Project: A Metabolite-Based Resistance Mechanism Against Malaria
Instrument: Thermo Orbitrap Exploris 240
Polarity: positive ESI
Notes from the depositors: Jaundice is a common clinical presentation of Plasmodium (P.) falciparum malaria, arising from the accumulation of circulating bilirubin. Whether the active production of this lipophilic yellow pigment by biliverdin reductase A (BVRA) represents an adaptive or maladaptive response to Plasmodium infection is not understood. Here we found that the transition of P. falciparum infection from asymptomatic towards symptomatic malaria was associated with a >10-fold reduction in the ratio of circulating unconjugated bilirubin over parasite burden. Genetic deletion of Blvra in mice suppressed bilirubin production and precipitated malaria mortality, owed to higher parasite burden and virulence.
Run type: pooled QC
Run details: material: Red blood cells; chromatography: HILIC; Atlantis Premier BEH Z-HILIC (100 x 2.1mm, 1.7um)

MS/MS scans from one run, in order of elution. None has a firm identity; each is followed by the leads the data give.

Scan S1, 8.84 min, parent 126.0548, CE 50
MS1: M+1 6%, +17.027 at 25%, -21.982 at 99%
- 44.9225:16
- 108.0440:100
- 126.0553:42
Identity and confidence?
Ion C6H8NO2+, likely [M+H]+ of C6H7NO2; structure open. A better scan would help confirm this.
Peak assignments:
- 108.0440 C6H6NO+ (loss of H2O)
- 126.0553 precursor

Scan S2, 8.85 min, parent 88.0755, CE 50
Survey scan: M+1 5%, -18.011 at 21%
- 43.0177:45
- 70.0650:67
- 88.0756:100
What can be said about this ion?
Ion C4H10NO+, likely [M+H]+ of C4H9NO; structure open.
Peak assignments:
- 43.0177 C2H3O+ (loss of C2H7N)
- 70.0650 C4H8N+ (loss of H2O)
- 88.0756 precursor
Chance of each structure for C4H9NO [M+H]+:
- Dimethylacetamide, CC(=O)N(C)C (0.12)
- 3-aminobutan-2-one, CC(=O)C(C)N (0.07)
- pyrrolidin-3-ol, OC1CCNC1 (0.04)
- 2-(1-Aziridinyl)ethanol, OCCN1CC1 (0.03)
- something else (0.74)

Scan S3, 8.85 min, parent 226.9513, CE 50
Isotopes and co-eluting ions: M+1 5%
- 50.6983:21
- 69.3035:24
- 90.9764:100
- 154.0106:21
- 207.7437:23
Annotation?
Reads as inorganic or metal-containing ion. A better scan would help confirm this.

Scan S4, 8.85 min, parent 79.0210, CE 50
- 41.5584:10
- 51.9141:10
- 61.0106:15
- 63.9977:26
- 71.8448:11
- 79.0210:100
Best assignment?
Likely Dimethyl sulfoxide, C[S+](C)[O-] (C2H6OS, [M+H]+). Likely class: Sulfoxides.
Peak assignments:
- 61.0106 C2H5S+ (loss of H2O)
- 79.0210 precursor
Chance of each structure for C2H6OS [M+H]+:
- Dimethyl sulfoxide, C[S+](C)[O-] (0.87)
- 2-Mercaptoethanol, OCCS (0.04)
- something else (0.09)

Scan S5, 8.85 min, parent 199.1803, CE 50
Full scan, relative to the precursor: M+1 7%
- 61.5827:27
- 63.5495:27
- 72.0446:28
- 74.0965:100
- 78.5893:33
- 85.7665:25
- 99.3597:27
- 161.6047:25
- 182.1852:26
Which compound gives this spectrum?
Ion C11H23N2O+, likely [M+H]+ of C11H22N2O; structure open. Much of the strong signal is not assigned to this ion.

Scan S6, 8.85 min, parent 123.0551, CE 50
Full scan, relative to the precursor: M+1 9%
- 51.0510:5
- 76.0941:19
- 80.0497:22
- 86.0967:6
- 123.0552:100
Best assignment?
Ion C6H7N2O+, likely [M+H]+ of C6H6N2O; structure open.

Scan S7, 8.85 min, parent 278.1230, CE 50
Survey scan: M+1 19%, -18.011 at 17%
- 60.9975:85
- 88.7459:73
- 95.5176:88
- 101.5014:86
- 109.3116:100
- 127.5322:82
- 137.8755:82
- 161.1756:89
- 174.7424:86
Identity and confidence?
Ion formula probably C11H20NO7+. A better scan would help confirm this. Much of the strong signal is not assigned to this ion.

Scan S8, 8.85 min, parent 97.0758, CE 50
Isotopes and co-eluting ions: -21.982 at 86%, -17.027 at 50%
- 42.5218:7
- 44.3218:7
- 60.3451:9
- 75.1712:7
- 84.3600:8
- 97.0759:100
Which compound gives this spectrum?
Composition C5H9N2+; not identified further. A better scan would help confirm this.

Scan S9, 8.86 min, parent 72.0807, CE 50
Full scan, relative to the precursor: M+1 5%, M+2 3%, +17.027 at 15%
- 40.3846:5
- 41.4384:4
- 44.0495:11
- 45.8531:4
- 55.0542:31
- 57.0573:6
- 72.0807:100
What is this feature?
Ion C4H10N+, likely [M+H]+ of C4H9N; structure open.
Peak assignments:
- 44.0495 C2H6N+ (loss of C2H4)
- 55.0542 C4H7+ (loss of NH3)
- 72.0807 precursor
Chance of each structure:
- Pyrrolidine, C1CCNC1 as [M+H]+ (0.21)
- 1-amino-2-methylpropan-2-ol, CC(C)(O)CN as [M+H-H2O]+ (0.05)
- something else (0.74)

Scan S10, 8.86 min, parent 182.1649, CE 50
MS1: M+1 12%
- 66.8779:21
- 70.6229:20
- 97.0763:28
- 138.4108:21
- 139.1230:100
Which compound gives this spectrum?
Composition C10H20N3+; not identified further.
Peak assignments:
- 97.0763 C5H9N2+ (loss of C5H11N)
- 139.1230 C8H15N2+ (loss of C2H5N)

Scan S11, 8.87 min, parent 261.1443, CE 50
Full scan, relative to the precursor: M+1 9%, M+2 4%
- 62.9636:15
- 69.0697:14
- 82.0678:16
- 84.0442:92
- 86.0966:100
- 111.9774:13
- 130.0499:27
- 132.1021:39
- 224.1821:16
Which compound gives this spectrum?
Tentatively gamma-Glutamylleucine, CC(C)CC(NC(=O)CCC(N)C(=O)O)C(=O)O or a related isomer (C11H20N2O5, [M+H]+). Likely class: Carboxylic acids and derivatives.
Peak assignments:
- 69.0697 C5H9+
- 84.0442 C4H6NO+
- 86.0966 C5H12N+
- 130.0499 C5H8NO3+
- 132.1021 C6H14NO2+
Chance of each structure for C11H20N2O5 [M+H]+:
- gamma-Glutamylleucine, CC(C)CC(NC(=O)CCC(N)C(=O)O)C(=O)O (0.56)
- gamma-Glu-Ile, CCC(C)C(NC(=O)CCC(N)C(=O)O)C(=O)O (0.15)
- 2-[[(4S)-4-amino-4-carboxybutanoyl]amino]hexanoic acid, CCCCC(NC(=O)CCC(N)C(=O)O)C(=O)O (0.08)
- something else (0.21)

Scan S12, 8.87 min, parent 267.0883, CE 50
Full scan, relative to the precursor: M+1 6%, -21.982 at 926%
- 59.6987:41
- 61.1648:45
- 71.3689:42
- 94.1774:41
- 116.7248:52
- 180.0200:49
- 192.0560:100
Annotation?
Composition C9H16N4NaO2S+; not identified further. This ion alone may not settle the call. Much of the strong signal is not assigned to this ion.

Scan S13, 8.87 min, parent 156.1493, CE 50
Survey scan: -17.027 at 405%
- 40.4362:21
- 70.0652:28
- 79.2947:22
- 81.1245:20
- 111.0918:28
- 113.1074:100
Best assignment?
Composition C8H18N3+; not identified further.
Peak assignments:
- 70.0652 C4H8N+ (loss of C4H10N2)
- 111.0918 C6H11N2+ (loss of C2H7N)
- 113.1074 C6H13N2+ (loss of C2H5N)

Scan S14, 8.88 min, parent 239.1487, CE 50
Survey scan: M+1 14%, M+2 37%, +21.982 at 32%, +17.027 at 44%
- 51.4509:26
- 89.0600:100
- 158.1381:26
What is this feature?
Composition C10H23O6+; not identified further. A better scan would help confirm this.
Peak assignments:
- 89.0600 C4H9O2+
Chance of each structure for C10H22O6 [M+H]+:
- pentaethylene glycol, OCCOCCOCCOCCOCCO (0.42)
- something else (0.58)

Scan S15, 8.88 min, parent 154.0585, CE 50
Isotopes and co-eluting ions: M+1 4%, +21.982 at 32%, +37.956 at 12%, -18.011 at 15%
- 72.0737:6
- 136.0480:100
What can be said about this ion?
[M+Na]+ of C4H9N3O2; best candidate, uncertain: Creatine, CN(CC(=O)O)C(=N)N. Likely class: Carboxylic acids and derivatives. A better scan would help confirm this.
Peak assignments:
- 136.0480 C4H7N3NaO+ (loss of H2O)
Chance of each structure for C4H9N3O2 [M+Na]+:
- Creatine, CN(CC(=O)O)C(=N)N (0.69)
- 2-carbamimidamidopropanoic acid, CC(NC(=N)N)C(=O)O (0.06)
- something else (0.25)

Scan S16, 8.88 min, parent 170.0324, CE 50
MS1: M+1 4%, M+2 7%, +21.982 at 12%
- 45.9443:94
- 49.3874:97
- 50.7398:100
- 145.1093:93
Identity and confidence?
Composition C4H9KN3O2+; not identified further. This ion alone may not settle the call. Much of the strong signal is not assigned to this ion.

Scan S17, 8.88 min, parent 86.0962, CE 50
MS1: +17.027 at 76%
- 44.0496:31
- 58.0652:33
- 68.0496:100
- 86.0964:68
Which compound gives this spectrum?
Ion C5H12N+, likely [M+H]+ of C5H11N; structure open.

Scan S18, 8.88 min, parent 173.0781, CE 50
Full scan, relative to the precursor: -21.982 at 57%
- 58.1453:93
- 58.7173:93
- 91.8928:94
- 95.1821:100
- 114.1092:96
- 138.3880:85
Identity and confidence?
Composition C6H14NaO4+; not identified further. This ion alone may not settle the call. Much of the strong signal is not assigned to this ion.

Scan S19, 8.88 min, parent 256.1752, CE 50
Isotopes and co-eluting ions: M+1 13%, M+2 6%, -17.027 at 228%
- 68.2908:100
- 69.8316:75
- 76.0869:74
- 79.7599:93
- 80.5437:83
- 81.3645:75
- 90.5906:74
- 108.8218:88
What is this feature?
Composition C10H26NO6+; not identified further. This ion alone may not settle the call. Much of the strong signal is not assigned to this ion.

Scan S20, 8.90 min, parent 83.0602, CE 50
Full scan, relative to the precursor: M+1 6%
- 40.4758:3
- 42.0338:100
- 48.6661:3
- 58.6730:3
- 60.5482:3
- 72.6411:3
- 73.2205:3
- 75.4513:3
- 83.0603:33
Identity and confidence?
Composition C4H7N2+; not identified further. A better scan would help confirm this.
Peak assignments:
- 42.0338 C2H4N+ (loss of C2H3N)
- 83.0603 precursor

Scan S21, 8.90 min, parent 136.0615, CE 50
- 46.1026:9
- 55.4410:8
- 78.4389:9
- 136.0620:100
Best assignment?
Composition C5H6N5+; not identified further. A better scan would help confirm this. The spectrum may be mixed.

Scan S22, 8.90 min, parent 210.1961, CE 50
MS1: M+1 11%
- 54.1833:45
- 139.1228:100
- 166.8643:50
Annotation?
Ion formula probably C12H24N3+. A better scan would help confirm this.
Peak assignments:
- 139.1228 C8H15N2+ (loss of C4H9N)

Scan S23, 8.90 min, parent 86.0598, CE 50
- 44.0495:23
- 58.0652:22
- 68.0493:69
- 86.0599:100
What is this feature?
Ion C4H8NO+, likely [M+H]+ of C4H7NO; structure open. The spectrum may be mixed.
Peak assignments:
- 44.0495 C2H6N+ (loss of C2H2O)
- 58.0652 C3H8N+ (loss of CO)
- 68.0493 C4H6N+ (loss of H2O)
- 86.0599 precursor

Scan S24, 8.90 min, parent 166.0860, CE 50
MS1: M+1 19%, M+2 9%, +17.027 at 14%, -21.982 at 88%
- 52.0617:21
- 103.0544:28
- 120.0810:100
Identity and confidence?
Ion C9H12NO2+, likely [M+H]+ of C9H11NO2; structure open.
Peak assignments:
- 103.0544 C8H7+ (loss of CH5NO2)
- 120.0810 C8H10N+ (loss of CH2O2)
Chance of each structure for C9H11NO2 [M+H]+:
- Phenylalanine, NC(Cc1ccccc1)C(=O)O (0.37)
- something else (0.63)

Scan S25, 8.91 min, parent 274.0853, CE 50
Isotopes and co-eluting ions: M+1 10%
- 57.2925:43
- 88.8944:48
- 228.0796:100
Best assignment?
Ion formula probably C10H16N3O4S+. A better scan would help confirm this.
Peak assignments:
- 228.0796 C9H14N3O2S+ (loss of CH2O2)

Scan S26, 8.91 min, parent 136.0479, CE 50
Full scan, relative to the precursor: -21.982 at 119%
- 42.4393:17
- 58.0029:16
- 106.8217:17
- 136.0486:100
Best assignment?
Composition C4H7N3NaO+; not identified further. This ion alone may not settle the call.

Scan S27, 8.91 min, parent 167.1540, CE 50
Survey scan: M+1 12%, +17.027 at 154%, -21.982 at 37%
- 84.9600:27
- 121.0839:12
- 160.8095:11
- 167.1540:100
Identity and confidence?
Ion formula probably C10H19N2+.

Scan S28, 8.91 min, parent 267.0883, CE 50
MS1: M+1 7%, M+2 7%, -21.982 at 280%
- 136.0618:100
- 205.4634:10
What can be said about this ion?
Composition C9H16N4NaO2S+; not identified further. This ion alone may not settle the call.

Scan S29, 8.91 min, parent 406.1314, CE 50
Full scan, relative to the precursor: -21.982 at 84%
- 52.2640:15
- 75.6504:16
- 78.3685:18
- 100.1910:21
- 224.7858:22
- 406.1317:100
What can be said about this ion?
Composition C14H25NNaO11+; not identified further. A better scan would help confirm this.
